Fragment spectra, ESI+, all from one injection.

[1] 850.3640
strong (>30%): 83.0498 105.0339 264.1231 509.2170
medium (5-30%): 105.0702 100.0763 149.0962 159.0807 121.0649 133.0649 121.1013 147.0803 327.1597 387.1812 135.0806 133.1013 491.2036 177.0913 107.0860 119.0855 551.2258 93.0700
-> Assigned ions: 105.0339 C7H5O+, 83.0498 C5H7O+. Ion C45H56NO15+, likely [M+H]+ of C45H55NO15; structure open. Class: Prenol lipids. Energy setting: 27.5.
Candidates, with the chance of each: CC=C(C)C(=O)OC(c1ccccc1)C(O)C(=O)OC1CC2(O)C(OC(=O)c3ccccc3)C3C4(OC(C)=O)COC4CC(O)C3(C)C(=O)C(OC(C)=O)C(=C1C)C2(C)C as [M+NH4]+ 14%; CC=C(C)C(=O)NC(c1ccccc1)C(O)C(=O)OC1CC2(O)C(OC(=O)c3ccccc3)C3C4(OC(C)=O)COC4C(O)C(O)C3(C)C(O)C(OC(C)=O)C(=C1C)C2(C)C as [M+H]+ (in silico) 8%; something else 78%

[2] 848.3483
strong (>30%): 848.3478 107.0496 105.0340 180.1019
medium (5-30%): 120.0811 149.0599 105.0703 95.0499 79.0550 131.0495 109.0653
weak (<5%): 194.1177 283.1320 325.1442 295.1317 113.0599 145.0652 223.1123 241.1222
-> Fragments: 180.1019 C10H14NO2+, 120.0811 C8H10N+, 107.0496 C7H7O+, 105.0340 C7H5O+. Best ion formula, uncertain: C45H54NO15+. Energy setting: 27.5.

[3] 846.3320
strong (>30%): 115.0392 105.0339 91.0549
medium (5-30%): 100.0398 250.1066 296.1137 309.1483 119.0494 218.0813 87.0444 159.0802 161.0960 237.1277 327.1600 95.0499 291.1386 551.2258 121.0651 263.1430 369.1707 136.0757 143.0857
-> Main product ions: 309.1483 C20H21O3+, 296.1137 C14H18NO6+, 115.0392 C5H7O3+, 105.0339 C7H5O+, 100.0398 C4H6NO2+, 91.0549 C7H7+. Best ion formula, uncertain: C45H52NO15+. Energy setting: 27.5.

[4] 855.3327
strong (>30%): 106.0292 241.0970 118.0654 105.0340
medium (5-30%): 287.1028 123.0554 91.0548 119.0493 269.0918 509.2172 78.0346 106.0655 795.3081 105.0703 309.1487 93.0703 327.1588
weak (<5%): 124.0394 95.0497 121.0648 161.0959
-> Assigned ions: 241.0970 C14H13N2O2+, 118.0654 C8H8N+, 106.0292 C6H4NO+. [M+H]+ of C46H50N2O14; a weak lead is CC(=O)OC1C(=O)C2(C)C(O)CC3OCC3(OC(C)=O)C2C(OC(=O)c2ccccc2)C2(O)CC(OC(=O)C(O)C(NC(=O)c3cccnc3)c3ccccc3)C(C)=C1C2(C)C or something close to it. Class: Prenol lipids. Energy setting: 27.5.
Candidates for C46H50N2O14 [M+H]+, with the chance of each: CC(=O)OC1C(=O)C2(C)C(O)CC3OCC3(OC(C)=O)C2C(OC(=O)c2ccccc2)C2(O)CC(OC(=O)C(O)C(NC(=O)c3cccnc3)c3ccccc3)C(C)=C1C2(C)C 31%; CC(=O)OC1C(=O)C2(C)C(O)CC3OCC3(OC(C)=O)C2C(OC(=O)c2ccccc2)C2(O)CC(OC(=O)C(O)C(NC(=O)c3ccncc3)c3ccccc3)C(C)=C1C2(C)C 15%; CC(=O)OC1C(=O)C2(C)C(O)CC3OCC3(OC(C)=O)C2C(OC(=O)c2ccncc2)C2(O)CC(OC(=O)C(O)C(NC(=O)c3ccccc3)c3ccccc3)C(C)=C1C2(C)C 5%; CC(=O)OC12OC3CC(O)C(C)(C1=O)C(C(OC(=O)c1ccccc1)C1(O)CC(OC(=O)C(O)C(NC(=O)c4cccnc4)c4ccccc4)C(C)=C2C1(C)C)C3(C)OC(C)=O 4%; CC(=O)OC1C(=O)C2(C)C(O)CC3OCC3(OC(C)=O)C2C(OC(=O)c2ccccc2)C2(O)CC(OC(=O)C(O)C(NC(=O)c3ccccn3)c3ccccc3)C(C)=C1C2(C)C 3%; something else 42%

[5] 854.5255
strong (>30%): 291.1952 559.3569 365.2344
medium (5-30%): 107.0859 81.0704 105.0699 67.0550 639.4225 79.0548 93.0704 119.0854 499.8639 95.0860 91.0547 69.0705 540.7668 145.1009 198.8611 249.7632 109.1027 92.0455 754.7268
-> Peaks explained: 291.1952 C18H27O3+, 107.0859 C8H11+. Best ion formula, uncertain: C45H76NO14+. Energy setting: 27.5.

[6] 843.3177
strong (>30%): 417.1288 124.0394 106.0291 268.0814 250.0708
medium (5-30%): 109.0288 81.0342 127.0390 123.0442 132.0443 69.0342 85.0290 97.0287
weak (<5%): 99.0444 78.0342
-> Low-mass fragments fit 127.0390 C6H7O3+, 124.0394 C6H6NO2+, 123.0442 C7H7O2+, 109.0288 C6H5O2+, 97.0287 C5H5O2+. Energy setting: 27.5.

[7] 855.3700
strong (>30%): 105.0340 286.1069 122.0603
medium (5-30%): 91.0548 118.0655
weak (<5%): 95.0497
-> Fragments: 286.1069 C16H16NO4+, 122.0603 C7H8NO+, 118.0655 C8H8N+, 105.0340 C7H5O+, 91.0548 C7H7+. Ion C47H55N2O13+, likely [M+NH4]+ of C47H51NO13; structure open. Class: Prenol lipids. Energy setting: 27.5.
Candidates for C47H51NO13 [M+NH4]+, with the chance of each: CC(=O)OC1C(=O)C2(C)CCC3OCC3(OC(C)=O)C2C(OC(=O)c2ccccc2)C2(O)CC(OC(=O)C(O)C(NC(=O)c3ccccc3)c3ccccc3)C(C)=C1C2(C)C 17%; CC(=O)OC12COC1CC(O)C1(C)C(=O)C(C(C)=O)C3=C(C)C(OC(=O)C(O)C(NC(=O)c4ccccc4)c4ccccc4)CC(O)(C(OC(=O)c4ccccc4)C21)C3(C)C 9%; CC(=O)OC1C(=O)C2(C)C(O)CC3OCC3(OC(C)=O)C2C(OC(=O)c2ccccc2)C2(O)CC(OC(=O)CC(NC(=O)c3ccccc3)c3ccccc3)C(C)=C1C2(C)C 9%; CC(=O)OC1C(=O)C2(C)C(O)CC3OCC3(C(C)=O)C2C(OC(=O)c2ccccc2)C2(O)CC(OC(=O)C(O)C(NC(=O)c3ccccc3)c3ccccc3)C(C)=C1C2(C)C 6%; CC(=O)OC1C(=O)CC2C(O)CC3OCC3(OC(C)=O)C2C(OC(=O)c2ccccc2)C2CC(OC(=O)C(O)C(NC(=O)c3ccccc3)c3ccccc3)C(C)=C1C2(C)C 6%; something else 53%

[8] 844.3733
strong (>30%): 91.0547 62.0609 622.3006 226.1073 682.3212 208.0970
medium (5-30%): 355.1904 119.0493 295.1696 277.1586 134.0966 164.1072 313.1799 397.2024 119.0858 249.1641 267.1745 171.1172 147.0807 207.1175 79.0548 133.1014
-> Neutral losses: C6H10O5 to 682.3212. Low-mass fragments fit 171.1172 C13H15+, 164.1072 C10H14NO+, 134.0966 C9H12N+, 119.0858 C9H11+, 91.0547 C7H7+. Energy setting: 27.5.

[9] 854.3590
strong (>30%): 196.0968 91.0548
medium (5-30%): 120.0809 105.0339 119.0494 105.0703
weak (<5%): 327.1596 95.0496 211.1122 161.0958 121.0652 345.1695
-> Assigned ions: 196.0968 C10H14NO3+, 120.0809 C8H10N+, 105.0339 C7H5O+, 91.0548 C7H7+. Best ion formula, uncertain: C44H56NO16+. Class: Prenol lipids. Energy setting: 27.5.
Candidates for C44H55NO16 [M+H]+, with the chance of each: Milataxel, CCC(=O)OC1CC2OCC2(OC(C)=O)C2C(OC(=O)c3ccccc3)C3(O)CC(OC(=O)C(O)C(NC(=O)OC(C)(C)C)c4ccco4)C(C)=C(C(O)C(=O)C12C)C3(C)C 24%; CC(=O)OC1C(=O)C2(C)C(O)CC3OCC3(OC(C)=O)C2C(OC(=O)c2ccccc2)C2(O)CC(OC(=O)C(O)C(NC(=O)OCC(C)(C)C)c3ccco3)C(C)=C1C2(C)C 4%; something else 72%

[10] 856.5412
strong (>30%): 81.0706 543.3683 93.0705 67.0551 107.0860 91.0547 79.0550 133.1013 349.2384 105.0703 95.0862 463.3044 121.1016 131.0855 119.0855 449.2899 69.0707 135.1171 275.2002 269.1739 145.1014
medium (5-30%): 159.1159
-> Low-mass fragments fit 133.1013 C10H13+, 121.1016 C9H13+, 107.0860 C8H11+, 105.0703 C8H9+, 91.0547 C7H7+. Energy setting: 27.5.

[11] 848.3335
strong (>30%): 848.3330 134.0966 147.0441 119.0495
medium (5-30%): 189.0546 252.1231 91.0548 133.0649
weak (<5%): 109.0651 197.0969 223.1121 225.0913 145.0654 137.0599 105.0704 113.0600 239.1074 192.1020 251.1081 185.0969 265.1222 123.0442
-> Best ion formula, uncertain: C41H54NO18+. Energy setting: 27.5.

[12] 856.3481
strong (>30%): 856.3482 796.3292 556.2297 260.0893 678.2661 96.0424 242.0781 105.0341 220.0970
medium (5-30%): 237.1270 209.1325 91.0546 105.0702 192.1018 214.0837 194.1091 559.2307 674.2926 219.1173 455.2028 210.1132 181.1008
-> Neutral losses: C2H4O2 to 796.3292. Low-mass fragments fit 105.0702 C8H9+, 91.0546 C7H7+. Energy setting: 27.5.

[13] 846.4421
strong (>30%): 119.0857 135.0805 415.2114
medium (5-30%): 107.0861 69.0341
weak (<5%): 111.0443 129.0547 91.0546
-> Low-mass fragments fit 135.0805 C9H11O+, 119.0857 C9H11+, 107.0861 C8H11+. Energy setting: 27.5.

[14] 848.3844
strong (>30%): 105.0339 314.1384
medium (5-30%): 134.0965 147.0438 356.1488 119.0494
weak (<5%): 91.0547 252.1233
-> Main product ions: 314.1384 C18H20NO4+, 147.0438 C9H7O2+, 134.0965 C9H12N+, 105.0339 C7H5O+. Best ion formula, uncertain: C46H58NO14+. Energy setting: 27.5.
Candidates for C46H57NO14 [M+H]+, with the chance of each: CC(=O)OC1CC2OCC2(OC(C)=O)C2C(OC(C)=O)C3(O)CC(OC(=O)CC(c4ccccc4)N(C)C)C(C)=C(C(OC(=O)c4ccccc4)C(OC(C)=O)C12C)C3(C)C 14%; something else 86%

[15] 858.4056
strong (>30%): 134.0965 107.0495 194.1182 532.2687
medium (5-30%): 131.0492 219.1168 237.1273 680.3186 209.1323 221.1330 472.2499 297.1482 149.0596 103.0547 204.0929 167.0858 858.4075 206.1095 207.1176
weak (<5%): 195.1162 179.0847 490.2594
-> Low-mass fragments fit 134.0965 C9H12N+, 107.0495 C7H7O+, 103.0547 C8H7+. Energy setting: 27.5.

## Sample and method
Species named by the depositors: Taxus wallichiana var. chinensis
Instrument: Q Exactive
Data set: Reference metabolome of Taxus wallichiana var. chinensis, several tissues, redundant spectra removed
